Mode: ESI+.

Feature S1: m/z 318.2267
55.055, 6 [C4H7+]
61.040, 14
67.055, 7 [C5H7+]
69.070, 8 [C5H9+]
78.037, 16
79.054, 20 [C6H7+]
81.070, 34 [C6H9+]
84.044, 36
91.054, 8 [C7H7+]
93.070, 29 [C7H9+]
95.085, 29 [C7H11+]
105.070, 16 [C8H9+]
107.085, 32 [C8H11+]
109.101, 19 [C8H13+]
119.086, 17 [C9H11+]
121.101, 21 [C9H13+]
123.117, 23 [C9H15+]
125.059, 7 [C7H9O2+]
130.050, 100
131.085, 6 [C10H11+]
135.117, 14 [C10H15+]
139.039, 28 [C7H7O3+]
147.117, 6 [C11H15+]
149.096, 29 [C10H13O+]
149.133, 9 [C11H17+]
161.133, 17 [C12H17+]
163.148, 29 [C12H19+]
165.091, 9 [C10H13O2+]
167.107, 6 [C10H15O2+]
188.164, 9 [C10H22NO2+]
189.164, 8 [C14H21+]
194.118, 8
203.106, 6
209.117, 20
254.175, 8 [C14H24NO3+]
265.179, 8 [C16H25O3+]
Best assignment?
Best ion formula, uncertain: C16H32NO5+. A better scan would help confirm this. Retention time: 4.2 min.

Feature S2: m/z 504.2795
60.081, 11 [C3H10N+]
61.040, 4
69.070, 8 [C5H9+]
81.070, 3
83.086, 6 [C6H11+]
84.045, 5 [C4H6NO+]
85.028, 99 [C4H5O2+]
93.070, 5 [C7H9+]
95.085, 3
105.070, 2
107.085, 5 [C8H11+]
109.101, 2
114.066, 3
121.101, 3
133.101, 3
141.018, 5 [C6H5O4+]
144.102, 3
145.101, 3
147.117, 2
149.133, 7 [C11H17+]
162.112, 4
167.143, 6 [C11H19O+]
185.133, 3
203.107, 2
207.101, 5 [C12H15O3+]
221.154, 3
249.112, 3
250.116, 2
257.190, 3
267.123, 2
269.174, 17 [C15H25O4+]
275.200, 9 [C18H27O2+]
328.185, 3
328.248, 100 [C18H34NO4+]
329.251, 10
504.281, 18 [C24H42NO10+ (precursor)]
Which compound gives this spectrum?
Best ion formula, uncertain: C24H42NO10+. A better scan would help confirm this. Retention time: 4.2 min.

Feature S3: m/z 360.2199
55.055, 9 [C4H7+]
60.081, 12 [C3H10N+]
61.011, 21 [C2H5S+]
67.055, 4
81.070, 8 [C6H9+]
83.086, 40 [C6H11+]
84.081, 1
84.089, 1
85.028, 79 [C4H5O2+]
86.031, 2
95.085, 1
107.085, 1
109.101, 4
123.117, 11 [C9H15+]
130.086, 4 [C6H12NO2+]
131.089, 100 [C7H15S+]
132.092, 4
133.101, 3
144.102, 7 [C7H14NO2+]
151.112, 6 [C10H15O+]
157.050, 6 [C7H9O4+]
163.148, 1
169.122, 3
171.065, 1
199.115, 10 [C11H19OS+]
253.143, 14 [C14H21O4+]
298.200, 1
301.146, 10 [C15H25O4S+]
360.220, 70 [C18H34NO4S+ (precursor)]
What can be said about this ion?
Best ion formula, uncertain: C18H34NO4S+. A better scan would help confirm this. Retention time: 4.2 min.

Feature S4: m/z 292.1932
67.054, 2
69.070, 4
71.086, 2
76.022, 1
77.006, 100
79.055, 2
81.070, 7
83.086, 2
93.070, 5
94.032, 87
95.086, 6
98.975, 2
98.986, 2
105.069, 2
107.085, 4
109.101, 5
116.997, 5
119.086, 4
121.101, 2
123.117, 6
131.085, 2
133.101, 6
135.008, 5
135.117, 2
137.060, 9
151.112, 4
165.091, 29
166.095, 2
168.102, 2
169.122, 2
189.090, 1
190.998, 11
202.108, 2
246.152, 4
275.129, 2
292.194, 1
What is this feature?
Fragments with one fitting formula: 81.070 C6H9+. Ranked ion formulas (unconfirmed): C14H30NO3S+ (score 0.45, explains 83%). Retention time: 4.2 min.

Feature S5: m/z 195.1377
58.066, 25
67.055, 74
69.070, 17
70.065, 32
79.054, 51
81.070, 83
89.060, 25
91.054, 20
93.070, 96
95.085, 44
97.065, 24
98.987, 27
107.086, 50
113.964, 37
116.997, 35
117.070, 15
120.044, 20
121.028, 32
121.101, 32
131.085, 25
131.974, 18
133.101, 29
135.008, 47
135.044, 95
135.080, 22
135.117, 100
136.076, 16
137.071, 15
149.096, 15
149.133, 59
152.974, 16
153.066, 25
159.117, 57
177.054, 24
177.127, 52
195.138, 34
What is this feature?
Mass differences fit H2O to 177.127, 2 H2O to 159.117, CH2O2 to 149.133, C2H4O2 to 135.117. Fragments with one fitting formula: 149.133 C11H17+, 149.096 C10H13O+, 137.071 C7H9N2O+, 136.076 C8H10NO+, 135.117 C10H15+, 135.080 C9H11O+, 133.101 C10H13+, 121.101 C9H13+, 107.086 C8H11+, 97.065 C6H9O+, 95.085 C7H11+, 93.070 C7H9+, 91.054 C7H7+, 89.060 C4H9O2+, 81.070 C6H9+, 79.054 C6H7+, 69.070 C5H9+, 67.055 C5H7+, 58.066 C3H8N+. Often a marker: 136.076 (tyrosine immonium), 91.054 (benzyl or tropylium), 89.060 (polyethylene glycol unit); isomers are possible. Retention time: 4.2 min.

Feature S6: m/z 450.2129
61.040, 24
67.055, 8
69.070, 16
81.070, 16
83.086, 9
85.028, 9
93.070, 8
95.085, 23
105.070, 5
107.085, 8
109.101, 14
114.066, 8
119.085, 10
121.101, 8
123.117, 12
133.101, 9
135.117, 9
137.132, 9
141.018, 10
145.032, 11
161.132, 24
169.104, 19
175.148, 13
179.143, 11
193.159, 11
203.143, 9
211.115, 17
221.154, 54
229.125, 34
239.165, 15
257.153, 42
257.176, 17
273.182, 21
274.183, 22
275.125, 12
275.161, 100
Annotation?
Fragments with one fitting formula: 161.132 C12H17+, 137.132 C10H17+, 135.117 C10H15+, 133.101 C10H13+, 123.117 C9H15+, 121.101 C9H13+, 119.085 C9H11+, 114.066 C4H8N3O+, 109.101 C8H13+, 107.085 C8H11+, 95.085 C7H11+, 93.070 C7H9+, 85.028 C4H5O2+, 83.086 C6H11+, 81.070 C6H9+, 69.070 C5H9+, 67.055 C5H7+. Retention time: 4.2 min.

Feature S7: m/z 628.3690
76.040, 13 [C2H6NO2+]
81.070, 3
105.070, 3
107.085, 3
119.085, 3
133.101, 4
135.116, 3
145.101, 4
147.117, 3
158.081, 9 [C7H12NO3+]
159.117, 7 [C12H15+]
161.132, 2
171.117, 3
185.132, 3
199.148, 6 [C15H19+]
201.164, 3
209.132, 14 [C16H17+]
211.148, 4
213.164, 10 [C16H21+]
223.148, 3
225.164, 4
227.143, 13 [C16H19O+]
227.179, 6 [C17H23+]
237.164, 2
241.160, 3
241.195, 4
255.174, 3
295.241, 2
319.242, 26 [C24H31+]
337.252, 52 [C24H33O+]
338.255, 5
412.284, 100
413.288, 12
430.294, 34 [C26H40NO4+]
431.297, 4
448.306, 6 [C26H42NO5+]
Annotation?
Ion C32H54NO11+, likely [M+H]+ of C32H53NO11; structure open. Likely class: Steroids and steroid derivatives. Retention time: 4.2 min.
Chance of each structure for C32H53NO11 [M+H]+: CC(CCC(=O)NCC(=O)O)C1CCC2C3C(O)CC4CC(OC5OC(CO)C(O)C(O)C5O)CCC4(C)C3CC(O)C12C (in silico): 0.08; CC(CCC(=O)NCC(=O)O)C1CCC2C3C(O)CC4CC(O)CCC4(C)C3CC(OC3OC(CO)C(O)C(O)C3O)C12C (in silico): 0.03; none of these: 0.89

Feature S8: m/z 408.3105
55.055, 12 [C4H7+]
67.055, 27 [C5H7+]
69.070, 33 [C5H9+]
71.049, 11 [C4H7O+]
81.070, 76 [C6H9+]
83.086, 38 [C6H11+]
85.029, 13 [C4H5O2+]
93.070, 32 [C7H9+]
95.085, 61 [C7H11+]
97.101, 33 [C7H13+]
105.070, 16 [C8H9+]
107.086, 28 [C8H11+]
109.101, 55 [C8H13+]
114.066, 40
119.086, 15 [C9H11+]
121.101, 29 [C9H13+]
123.117, 35 [C9H15+]
133.101, 26 [C10H13+]
135.117, 37 [C10H15+]
137.133, 68 [C10H17+]
141.018, 83 [C6H5O4+]
143.107, 15 [C8H15O2+]
145.101, 15 [C11H13+]
151.148, 10 [C11H19+]
161.132, 88 [C12H17+]
179.143, 100 [C12H19O+]
179.180, 16 [C13H23+]
180.146, 12
197.153, 62 [C12H21O2+]
209.133, 10 [C16H17+]
215.164, 13 [C12H23O3+]
215.201, 15 [C13H27O2+]
295.151, 17
319.241, 10 [C24H31+]
337.252, 40 [C24H33O+]
354.280, 38 [C24H36NO+]
Identity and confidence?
Ion C24H42NO4+, likely [M+H]+ of C24H41NO4; structure open. Likely class: Steroids and steroid derivatives. Retention time: 4.2 min.
Chance of each structure: CC(CCC(N)=O)C1CCC2C3C(O)CC4CC(O)CCC4(C)C3CC(O)C12C as [M+H]+: 0.25; Apocholic acid, CC(CCC(=O)O)C1CCC2=C3CCC4CC(O)CCC4(C)C3CC(O)C21C as [M+NH4]+: 0.05; 3a,7k-chenodeoxy-cholic-acid, CC(CCC(=O)O)C1CCC2C3C(=O)CC4CC(O)CCC4(C)C3CCC12C as [M+NH4]+: 0.04; none of these: 0.66

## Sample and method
Sample origin: Homo sapiens
Instrument: Q Exactive
Clinical group: no diabetes, overweight
Method: C18 RP-UHPLC, positive mode, Q Exactive
Material: urine
Study: IIN - Seed Urine Data
Keywords: Urine, Diabetes, Human
Repository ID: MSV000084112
